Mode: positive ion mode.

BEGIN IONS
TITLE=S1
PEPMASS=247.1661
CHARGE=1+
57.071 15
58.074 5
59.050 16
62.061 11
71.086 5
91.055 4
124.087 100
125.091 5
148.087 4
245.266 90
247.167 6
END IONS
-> Tentative composition C12H19N6+. A better scan would help confirm this. Retention time: 162 s.

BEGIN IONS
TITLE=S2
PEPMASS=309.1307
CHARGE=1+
57.071 12 C4H9+
59.050 25 C3H7O+
67.055 6 C5H7+
71.086 5 C5H11+
81.070 6 C6H9+
84.045 5 C4H6NO+
89.060 9 C4H9O2+
95.086 5 C7H11+
121.028 15 C7H5O2+
167.034 8 C8H7O4+
209.117 6 C10H15N3O2+•
274.092 19
307.188 37
309.131 100 precursor
END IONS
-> Tentative composition C12H17N6O4+. The call may need more than this one scan. Confidence 0.71. Retention time: 165 s.
Possible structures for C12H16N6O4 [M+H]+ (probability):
17% NECA, CCNC(=O)C1OC(n2cnc3c(N)ncnc32)C(O)C1O
83% none of these

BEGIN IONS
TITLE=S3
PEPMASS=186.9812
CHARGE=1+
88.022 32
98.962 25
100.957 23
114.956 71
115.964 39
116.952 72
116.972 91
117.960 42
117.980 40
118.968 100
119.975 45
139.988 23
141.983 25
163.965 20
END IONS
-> Reads as inorganic or metal-containing ion. Confidence 0.80. Retention time: 166 s.

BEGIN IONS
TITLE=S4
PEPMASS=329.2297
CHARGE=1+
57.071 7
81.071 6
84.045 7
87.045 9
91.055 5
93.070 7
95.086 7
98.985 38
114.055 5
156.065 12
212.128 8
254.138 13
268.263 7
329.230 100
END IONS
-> By mass alone: 114.055 C5H8NO2+, 95.086 C7H11+, 93.070 C7H9+, 91.055 C7H7+, 87.045 C4H7O2+, 84.045 C4H6NO+, 81.071 C6H9+, 57.071 C4H9+. Commonly read as 84.045 (glutamate or glutamine fragment), though other structures fit. No confident formula. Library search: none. Retention time: 165 s.

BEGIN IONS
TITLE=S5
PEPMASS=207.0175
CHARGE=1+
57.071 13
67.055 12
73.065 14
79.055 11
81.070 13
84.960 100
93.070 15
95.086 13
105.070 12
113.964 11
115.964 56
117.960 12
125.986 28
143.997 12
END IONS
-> Reads as inorganic or metal-containing ion. A better scan would help confirm this. Confidence 0.78. Retention time: 163 s.

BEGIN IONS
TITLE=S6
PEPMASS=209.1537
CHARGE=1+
55.055 17 C4H7+
57.071 19 C4H9+
67.055 16 C5H7+
69.071 16 C5H9+
81.070 24 C6H9+
84.960 71
93.070 16 C7H9+
95.086 29 C7H11+
107.086 16 C8H11+
109.101 13 C8H13+
117.960 19
125.986 18
133.101 11 C10H13+ loss of C3H8O2
209.153 100 precursor
END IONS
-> Ion formula C13H21O2+; adduct and structure open. Confidence 1.00. Retention time: 164 s.

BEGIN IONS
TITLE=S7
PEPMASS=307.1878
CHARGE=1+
56.050 5
57.071 22 C4H9+
59.050 100 C3H7O+
88.076 12
95.086 5 C7H11+
113.060 10 C6H9O2+
114.063 5
115.112 9 C7H15O+
117.091 5 C6H13O2+
173.154 10 C10H21O2+
257.267 13
305.172 10
305.287 46
307.187 100 precursor
END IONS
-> C16H28NaO4+; most likely C16H28O4 as [M+Na]+. No structure assigned. A better scan would help confirm this. Confidence 0.89. Retention time: 164 s.

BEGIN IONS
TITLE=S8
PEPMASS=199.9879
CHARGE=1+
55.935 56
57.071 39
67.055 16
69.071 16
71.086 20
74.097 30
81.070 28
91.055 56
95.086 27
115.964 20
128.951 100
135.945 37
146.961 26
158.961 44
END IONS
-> Likely iron adduct ion: FeC5H8N2O3+. Confidence 0.96. Retention time: 163 s.

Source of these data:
Sample origin: Mus musculus
MS platform: Q Exactive
Preparation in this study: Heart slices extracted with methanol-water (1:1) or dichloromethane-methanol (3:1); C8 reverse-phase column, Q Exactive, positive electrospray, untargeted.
Latitude and longitude as deposited: 35.19 N, 97.44 W
Material: heart slices
Method: C8 column, positive mode, Q Exactive
Extract: methanol-water (1:1)
Study: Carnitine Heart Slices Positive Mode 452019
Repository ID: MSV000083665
